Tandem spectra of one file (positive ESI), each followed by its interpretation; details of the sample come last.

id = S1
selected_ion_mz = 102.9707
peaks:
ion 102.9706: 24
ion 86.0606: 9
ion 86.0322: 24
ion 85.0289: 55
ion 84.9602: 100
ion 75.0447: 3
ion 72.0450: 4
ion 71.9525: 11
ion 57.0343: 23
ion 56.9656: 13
Mass differences fit H2O to 84.9602, CH2O2 to 56.9656. It comes off at 0.7 min.

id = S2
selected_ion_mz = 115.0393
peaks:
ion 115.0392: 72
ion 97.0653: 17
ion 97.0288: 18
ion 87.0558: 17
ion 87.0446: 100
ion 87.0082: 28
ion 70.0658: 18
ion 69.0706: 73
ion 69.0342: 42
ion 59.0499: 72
Mass differences fit H2O to 97.0288, CO to 87.0446, C2H4 to 87.0082, CH2O2 to 69.0342. Low-mass fragments fit 97.0288 C5H5O2+, 87.0446 C4H7O2+, 87.0082 C3H3O3+, 69.0342 C4H5O+. It comes off at 0.7 min.

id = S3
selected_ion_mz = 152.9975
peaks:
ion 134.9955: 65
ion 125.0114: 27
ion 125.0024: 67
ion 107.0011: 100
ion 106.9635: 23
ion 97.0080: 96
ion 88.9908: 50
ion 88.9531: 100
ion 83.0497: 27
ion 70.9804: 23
Likely metal adduct ion. This scan alone may not settle the call. It comes off at 0.7 min.

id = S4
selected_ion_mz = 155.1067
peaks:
ion 136.9543: 27
ion 118.9428: 19
ion 109.1015: 68 [C8H13+ (CH2O2 lost)]
ion 109.0650: 22 [C7H9O+ (C2H6O lost)]
ion 95.0860: 48 [C7H11+ (C2H4O2 lost)]
ion 90.9482: 62
ion 85.0289: 18 [C4H5O2+ (C5H10 lost)]
ion 81.0704: 33 [C6H9+ (C3H6O2 lost)]
ion 67.0550: 100 [C5H7+ (C4H8O2 lost)]
ion 55.0551: 19 [C4H7+ (C5H8O2 lost)]
Likely formula C9H14O2 ([M+H]+, ion C9H15O2+). It comes off at 0.7 min.

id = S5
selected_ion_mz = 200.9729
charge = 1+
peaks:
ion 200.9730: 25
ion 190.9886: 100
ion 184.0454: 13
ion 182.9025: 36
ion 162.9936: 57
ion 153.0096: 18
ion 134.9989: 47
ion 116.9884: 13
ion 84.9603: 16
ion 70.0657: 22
Likely calcium adduct ion: CaC8H3NO3+. It comes off at 0.7 min.

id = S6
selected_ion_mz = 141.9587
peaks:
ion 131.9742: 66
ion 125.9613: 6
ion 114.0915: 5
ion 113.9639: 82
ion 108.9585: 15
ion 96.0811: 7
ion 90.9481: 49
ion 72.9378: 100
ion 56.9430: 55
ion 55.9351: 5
Likely inorganic or metal-containing ion. It comes off at 0.7 min.

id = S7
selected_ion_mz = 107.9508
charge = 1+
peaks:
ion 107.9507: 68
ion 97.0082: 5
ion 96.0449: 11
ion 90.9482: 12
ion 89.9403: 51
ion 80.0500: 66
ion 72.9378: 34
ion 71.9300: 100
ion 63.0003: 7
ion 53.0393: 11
Likely iron adduct ion: FeH4O3+. It comes off at 0.7 min.

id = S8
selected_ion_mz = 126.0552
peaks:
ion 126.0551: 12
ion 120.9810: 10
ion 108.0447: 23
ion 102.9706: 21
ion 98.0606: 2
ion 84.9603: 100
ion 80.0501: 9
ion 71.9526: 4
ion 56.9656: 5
Likely formula C6H7NO2 ([M+H]+, ion C6H8NO2+). Some main peaks are unassigned, so the spectrum may be mixed. It comes off at 0.7 min.

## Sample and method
Sample origin: Homo sapiens
Study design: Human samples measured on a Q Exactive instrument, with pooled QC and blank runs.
Method: Q Exactive
Dataset: data grenoble-08-06-2020-blabla
Keywords: chu
